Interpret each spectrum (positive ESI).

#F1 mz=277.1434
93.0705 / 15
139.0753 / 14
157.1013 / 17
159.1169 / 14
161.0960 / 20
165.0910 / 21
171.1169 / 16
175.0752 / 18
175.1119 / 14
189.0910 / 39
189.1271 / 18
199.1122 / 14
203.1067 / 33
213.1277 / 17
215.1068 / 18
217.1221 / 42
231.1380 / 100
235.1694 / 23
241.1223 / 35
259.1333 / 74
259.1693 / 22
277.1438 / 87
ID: Mass differences fit H2O to 259.1333, 2 H2O to 241.1223, CH2O2 to 231.1380, C2H4O2 to 217.1221. Ion C16H21O4+, likely [M+H]+ of C16H20O4; structure open. Estimated probability 0.80. Retention time: 9.0 min.
Structure candidates, most likely first: CC1=C(C)C(=O)C(CCC2(C)CCC(=O)O2)=C(C)C1=O as [M+H]+ (21%) | CC(=CCC1=C(C)C(=O)C(C)=C(C)C1=O)CCC(=O)O as [M+H]+ (16%) | Tocopheronic acid, CC1=C(C)C(=O)C(CCC(C)(O)CCC(=O)O)=C(C)C1=O as [M+H-H2O]+ (7%) | none of these (56%)

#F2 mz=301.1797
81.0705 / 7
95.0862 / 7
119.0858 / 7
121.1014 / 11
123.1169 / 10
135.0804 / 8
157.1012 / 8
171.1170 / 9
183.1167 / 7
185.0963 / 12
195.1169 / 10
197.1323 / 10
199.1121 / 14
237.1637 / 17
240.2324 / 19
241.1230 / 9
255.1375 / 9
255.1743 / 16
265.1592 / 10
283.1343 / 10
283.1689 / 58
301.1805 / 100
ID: Mass differences fit 2 H2O to 265.1592, CH2O2 to 255.1743, CH2O2 + H2O to 237.1637. Main product ions: 255.1743 C18H23O+, 237.1637 C18H21+, 199.1121 C14H15O+, 197.1323 C15H17+, 185.0963 C13H13O+, 123.1169 C9H15+. Composition C19H25O3+; not identified further. Estimated probability 1.00. Retention time: 9.1 min.

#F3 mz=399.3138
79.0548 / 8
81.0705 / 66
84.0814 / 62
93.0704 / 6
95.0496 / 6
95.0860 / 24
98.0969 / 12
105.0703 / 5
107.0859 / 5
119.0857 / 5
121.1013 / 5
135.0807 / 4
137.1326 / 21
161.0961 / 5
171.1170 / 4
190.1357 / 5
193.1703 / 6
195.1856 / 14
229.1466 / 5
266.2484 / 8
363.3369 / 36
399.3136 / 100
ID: Small ions: 137.1326 C10H17+, 98.0969 C6H12N+, 95.0860 C7H11+, 95.0496 C6H7O+, 93.0704 C7H9+, 84.0814 C5H10N+, 81.0705 C6H9+, 79.0548 C6H7+. Commonly read as 84.0814 (lysine or pipecolate immonium), though other structures fit. Formula: undetermined. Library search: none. Retention time: 9.1 min.

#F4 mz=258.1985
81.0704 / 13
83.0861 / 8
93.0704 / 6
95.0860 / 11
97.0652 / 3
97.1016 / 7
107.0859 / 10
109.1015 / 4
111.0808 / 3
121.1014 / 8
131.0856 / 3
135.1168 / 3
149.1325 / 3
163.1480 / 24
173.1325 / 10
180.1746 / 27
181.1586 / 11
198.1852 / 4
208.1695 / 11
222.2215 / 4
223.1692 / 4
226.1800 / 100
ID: Small ions: 173.1325 C13H17+, 107.0859 C8H11+, 97.1016 C7H13+, 95.0860 C7H11+, 93.0704 C7H9+, 83.0861 C6H11+, 81.0704 C6H9+. Formula: undetermined. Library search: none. Retention time: 9.1 min.

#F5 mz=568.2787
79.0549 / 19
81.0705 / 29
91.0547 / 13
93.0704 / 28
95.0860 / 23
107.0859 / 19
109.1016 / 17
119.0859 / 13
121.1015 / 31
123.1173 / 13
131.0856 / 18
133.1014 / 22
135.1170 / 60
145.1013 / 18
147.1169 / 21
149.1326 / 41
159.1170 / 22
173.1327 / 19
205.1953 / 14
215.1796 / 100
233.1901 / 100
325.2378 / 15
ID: Tentatively the lipid SQMG 16:3 (C25H42O11S, [M+NH4]+). Estimated probability 0.73. Retention time: 9.1 min.

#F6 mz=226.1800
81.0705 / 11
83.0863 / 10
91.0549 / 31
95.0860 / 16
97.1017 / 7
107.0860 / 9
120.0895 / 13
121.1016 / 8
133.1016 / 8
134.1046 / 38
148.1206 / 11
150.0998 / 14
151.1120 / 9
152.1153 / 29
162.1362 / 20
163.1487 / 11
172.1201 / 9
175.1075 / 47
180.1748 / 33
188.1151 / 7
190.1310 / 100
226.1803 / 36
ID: Mass differences fit CH2O2 to 180.1748. Assigned ions: 180.1748 C12H22N+, 163.1487 C12H19+, 95.0860 C7H11+, 91.0549 C7H7+, 83.0863 C6H11+, 81.0705 C6H9+. Ion C13H24NO2+, likely [M+H]+ of C13H23NO2; structure open. Some main peaks are unassigned, so the spectrum may be mixed. Retention time: 9.1 min.

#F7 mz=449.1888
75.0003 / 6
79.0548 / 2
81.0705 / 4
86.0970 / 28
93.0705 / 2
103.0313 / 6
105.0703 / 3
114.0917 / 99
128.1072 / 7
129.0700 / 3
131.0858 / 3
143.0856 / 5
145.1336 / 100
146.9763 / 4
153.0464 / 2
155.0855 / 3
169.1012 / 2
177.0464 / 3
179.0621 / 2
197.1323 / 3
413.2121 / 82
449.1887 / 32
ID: Small ions: 128.1072 C7H14NO+, 114.0917 C6H12NO+, 86.0970 C5H12N+. Commonly read as 86.0970 (leucine or isoleucine immonium), though other structures fit. Formula: undetermined. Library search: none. Retention time: 9.1 min.

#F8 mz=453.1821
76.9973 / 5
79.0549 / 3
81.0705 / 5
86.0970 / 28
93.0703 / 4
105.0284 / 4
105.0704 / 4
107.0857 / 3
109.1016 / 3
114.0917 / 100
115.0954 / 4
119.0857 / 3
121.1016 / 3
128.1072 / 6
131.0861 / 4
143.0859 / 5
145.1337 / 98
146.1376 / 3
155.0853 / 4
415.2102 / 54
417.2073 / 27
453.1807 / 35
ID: Mass differences fit HCl to 417.2073. Small ions: 143.0859 C11H11+, 128.1072 C7H14NO+, 114.0917 C6H12NO+, 86.0970 C5H12N+. Commonly read as 86.0970 (leucine or isoleucine immonium), though other structures fit. Formula: undetermined. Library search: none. Retention time: 9.2 min.

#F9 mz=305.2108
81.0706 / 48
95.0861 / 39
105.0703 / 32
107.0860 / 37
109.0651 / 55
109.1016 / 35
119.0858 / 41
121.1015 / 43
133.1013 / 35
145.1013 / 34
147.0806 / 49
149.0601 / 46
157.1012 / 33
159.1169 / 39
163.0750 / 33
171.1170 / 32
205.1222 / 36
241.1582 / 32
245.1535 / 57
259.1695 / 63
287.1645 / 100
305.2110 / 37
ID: Mass differences fit C2H6O to 259.1695. Composition C19H29O3+; not identified further. Estimated probability 1.00. Retention time: 9.2 min.

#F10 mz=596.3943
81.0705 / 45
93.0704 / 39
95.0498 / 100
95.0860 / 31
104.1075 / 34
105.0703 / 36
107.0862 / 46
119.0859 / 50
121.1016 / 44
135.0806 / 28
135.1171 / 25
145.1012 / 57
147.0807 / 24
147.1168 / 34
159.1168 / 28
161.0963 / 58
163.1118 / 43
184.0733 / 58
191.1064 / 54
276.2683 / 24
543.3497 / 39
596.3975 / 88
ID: Ranked ion formulas (unconfirmed): C36H54NO6+ (score 0.79, explains 94%). Assuming C36H54NO6+: fragment formulas: 191.1064 C12H15O2+, 161.0963 C11H13O+, 95.0498 C6H7O+. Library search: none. Retention time: 9.2 min.

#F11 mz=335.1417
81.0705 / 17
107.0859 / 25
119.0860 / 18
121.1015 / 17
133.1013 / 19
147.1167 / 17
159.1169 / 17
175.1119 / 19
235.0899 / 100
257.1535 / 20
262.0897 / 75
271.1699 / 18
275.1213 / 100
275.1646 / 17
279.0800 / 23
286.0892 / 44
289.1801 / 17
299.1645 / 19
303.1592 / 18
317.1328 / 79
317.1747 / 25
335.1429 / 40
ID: Mass differences fit H2O to 317.1328, C4H8 to 279.0800, C2H4O2 to 275.1213. Small ions: 159.1169 C12H15+, 119.0860 C9H11+, 107.0859 C8H11+, 81.0705 C6H9+. Ranked ion formulas (unconfirmed): C17H23N2O3S+ (score 0.21, explains 70%). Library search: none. Retention time: 9.2 min.

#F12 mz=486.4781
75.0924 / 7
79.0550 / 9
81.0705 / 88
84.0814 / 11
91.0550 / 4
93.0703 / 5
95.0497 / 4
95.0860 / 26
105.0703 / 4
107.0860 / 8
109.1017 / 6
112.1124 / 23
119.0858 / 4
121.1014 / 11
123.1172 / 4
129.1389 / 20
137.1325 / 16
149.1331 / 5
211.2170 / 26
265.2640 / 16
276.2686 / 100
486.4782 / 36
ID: Ion C32H60N3+, likely [M+H]+ of C32H59N3; structure open. Estimated probability 0.78. Retention time: 9.2 min.
Structure candidates for C32H59N3 [M+H]+, most likely first: CC(C)=CCCC(C)=CCCC(C)=CCNCCCCNCCCNCC=C(C)CCC=C(C)C (in silico) (7%) | CC(C)=CCCC(C)=CCCC(C)=CCNCCCCN(CC=C(C)CCC=C(C)C)CCCN (in silico) (3%) | none of these (90%)

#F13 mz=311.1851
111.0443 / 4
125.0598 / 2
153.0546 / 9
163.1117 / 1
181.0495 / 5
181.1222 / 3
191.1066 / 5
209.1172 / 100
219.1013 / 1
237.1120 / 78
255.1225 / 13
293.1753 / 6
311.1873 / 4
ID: Mass differences fit C4H8 to 255.1225. Fragments: 293.1753 C17H25O4+, 237.1120 C13H17O4+, 209.1172 C12H17O3+, 153.0546 C8H9O3+. Ion C17H27O5+, likely [M+H]+ of C17H26O5; structure open. Estimated probability 0.83. Retention time: 9.2 min.

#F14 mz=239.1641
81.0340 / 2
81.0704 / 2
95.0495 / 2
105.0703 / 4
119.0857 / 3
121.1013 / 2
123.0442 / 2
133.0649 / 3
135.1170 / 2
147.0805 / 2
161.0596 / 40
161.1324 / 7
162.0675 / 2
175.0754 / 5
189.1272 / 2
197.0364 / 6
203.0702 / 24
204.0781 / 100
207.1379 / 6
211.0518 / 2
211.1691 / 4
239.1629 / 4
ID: Composition C14H23O3+; not identified further. This scan alone may not settle the call. Retention time: 9.3 min.

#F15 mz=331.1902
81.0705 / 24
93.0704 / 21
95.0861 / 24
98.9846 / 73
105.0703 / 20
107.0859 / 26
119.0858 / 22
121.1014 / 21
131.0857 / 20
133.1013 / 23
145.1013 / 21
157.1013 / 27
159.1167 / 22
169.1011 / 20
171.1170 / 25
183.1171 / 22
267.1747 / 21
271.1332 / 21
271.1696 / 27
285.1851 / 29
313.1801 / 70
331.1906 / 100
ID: Mass differences fit H2O to 313.1801, CH2O2 to 285.1851, C2H4O2 to 271.1696, CH2O2 + H2O to 267.1747. Main product ions: 313.1801 C20H25O3+, 285.1851 C19H25O2+, 271.1696 C18H23O2+, 171.1170 C13H15+, 157.1013 C12H13+, 107.0859 C8H11+. Composition C20H27O4+; not identified further. Estimated probability 1.00. Retention time: 9.3 min.

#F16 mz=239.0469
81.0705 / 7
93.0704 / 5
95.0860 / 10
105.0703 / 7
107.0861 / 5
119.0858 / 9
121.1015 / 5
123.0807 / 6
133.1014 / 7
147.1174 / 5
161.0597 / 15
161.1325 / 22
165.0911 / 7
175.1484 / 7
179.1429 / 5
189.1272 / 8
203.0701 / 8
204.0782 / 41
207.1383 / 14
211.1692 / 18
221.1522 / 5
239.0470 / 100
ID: Mass differences fit HCl to 203.0701. Small ions: 123.0807 C8H11O+, 119.0858 C9H11+, 107.0861 C8H11+, 105.0703 C8H9+, 95.0860 C7H11+, 93.0704 C7H9+, 81.0705 C6H9+. Formula: undetermined. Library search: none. Retention time: 9.3 min.

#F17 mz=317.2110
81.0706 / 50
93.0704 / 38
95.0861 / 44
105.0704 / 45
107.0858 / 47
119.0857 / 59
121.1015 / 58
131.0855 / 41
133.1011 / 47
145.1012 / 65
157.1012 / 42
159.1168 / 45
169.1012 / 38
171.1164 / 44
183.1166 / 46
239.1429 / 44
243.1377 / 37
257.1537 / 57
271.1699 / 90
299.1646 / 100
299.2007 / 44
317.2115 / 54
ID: Mass differences fit H2O to 299.2007, C2H6O to 271.1699. Composition C20H29O3+; not identified further. Estimated probability 1.00. Retention time: 9.3 min.

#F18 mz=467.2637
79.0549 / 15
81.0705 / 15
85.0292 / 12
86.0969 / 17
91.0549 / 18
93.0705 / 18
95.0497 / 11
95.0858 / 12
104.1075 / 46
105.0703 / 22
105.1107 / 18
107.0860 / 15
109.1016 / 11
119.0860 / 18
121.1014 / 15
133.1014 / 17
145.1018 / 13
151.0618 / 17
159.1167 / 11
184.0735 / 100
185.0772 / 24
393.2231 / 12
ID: Small ions: 151.0618 C6H7N4O+, 119.0860 C9H11+, 107.0860 C8H11+, 105.0703 C8H9+, 104.1075 C5H14NO+, 93.0705 C7H9+, 91.0549 C7H7+, 86.0969 C5H12N+. Commonly read as 104.1075 (choline), 91.0549 (benzyl or tropylium), though other structures fit. Formula: undetermined. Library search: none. Retention time: 9.3 min.

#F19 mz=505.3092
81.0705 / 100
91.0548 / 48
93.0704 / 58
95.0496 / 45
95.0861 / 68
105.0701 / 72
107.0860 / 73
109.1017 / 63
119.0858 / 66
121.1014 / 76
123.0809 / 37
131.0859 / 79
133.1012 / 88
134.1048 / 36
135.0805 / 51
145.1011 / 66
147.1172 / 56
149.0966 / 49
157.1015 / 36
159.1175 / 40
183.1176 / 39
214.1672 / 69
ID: Small ions: 131.0859 C10H11+, 119.0858 C9H11+, 109.1017 C8H13+, 107.0860 C8H11+, 105.0701 C8H9+, 95.0861 C7H11+, 93.0704 C7H9+, 81.0705 C6H9+. Ranked ion formulas (unconfirmed): C36H41O2+ (score 0.24, explains 89%). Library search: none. Retention time: 9.3 min.

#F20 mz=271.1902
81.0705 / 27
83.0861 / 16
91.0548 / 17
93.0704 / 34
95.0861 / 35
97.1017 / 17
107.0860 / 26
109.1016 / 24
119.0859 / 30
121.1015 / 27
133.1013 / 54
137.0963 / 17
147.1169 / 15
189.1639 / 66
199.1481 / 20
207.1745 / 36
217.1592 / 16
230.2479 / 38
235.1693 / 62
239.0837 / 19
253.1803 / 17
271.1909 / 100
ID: Mass differences fit H2O to 253.1803, 2 H2O to 235.1693, 3 H2O to 217.1592, CH2O2 + H2O to 207.1745. Small ions: 137.0963 C9H13O+, 109.1016 C8H13+, 107.0860 C8H11+, 97.1017 C7H13+, 95.0861 C7H11+, 93.0704 C7H9+, 83.0861 C6H11+, 81.0705 C6H9+. Formula: undetermined. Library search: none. Retention time: 9.3 min.

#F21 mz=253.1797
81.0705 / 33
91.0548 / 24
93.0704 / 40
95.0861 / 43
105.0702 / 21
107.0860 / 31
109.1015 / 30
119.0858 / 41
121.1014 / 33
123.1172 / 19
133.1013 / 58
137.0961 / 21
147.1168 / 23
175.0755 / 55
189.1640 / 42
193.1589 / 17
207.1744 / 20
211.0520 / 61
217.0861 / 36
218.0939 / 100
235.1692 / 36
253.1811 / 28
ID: Mass differences fit H2O to 235.1692, CH2O2 to 207.1744, C2H4O2 to 193.1589, CH2O2 + H2O to 189.1640. Assigned ions: 189.1640 C14H21+, 95.0861 C7H11+. Composition C15H25O3+; not identified further. Estimated probability 1.00. Retention time: 9.3 min.

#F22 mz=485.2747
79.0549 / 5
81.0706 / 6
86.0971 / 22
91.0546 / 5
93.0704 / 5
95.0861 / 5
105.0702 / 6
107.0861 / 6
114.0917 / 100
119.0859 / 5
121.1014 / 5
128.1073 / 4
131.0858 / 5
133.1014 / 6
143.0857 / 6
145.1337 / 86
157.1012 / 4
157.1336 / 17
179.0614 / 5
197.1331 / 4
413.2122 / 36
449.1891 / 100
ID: Small ions: 143.0857 C11H11+, 119.0859 C9H11+, 114.0917 C6H12NO+, 107.0861 C8H11+, 105.0702 C8H9+, 93.0704 C7H9+, 86.0971 C5H12N+, 81.0706 C6H9+. Commonly read as 86.0971 (leucine or isoleucine immonium), though other structures fit. Formula: undetermined. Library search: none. Retention time: 9.3 min.

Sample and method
Source given for the study: environmental samples
Instrument: Q Exactive
Preparation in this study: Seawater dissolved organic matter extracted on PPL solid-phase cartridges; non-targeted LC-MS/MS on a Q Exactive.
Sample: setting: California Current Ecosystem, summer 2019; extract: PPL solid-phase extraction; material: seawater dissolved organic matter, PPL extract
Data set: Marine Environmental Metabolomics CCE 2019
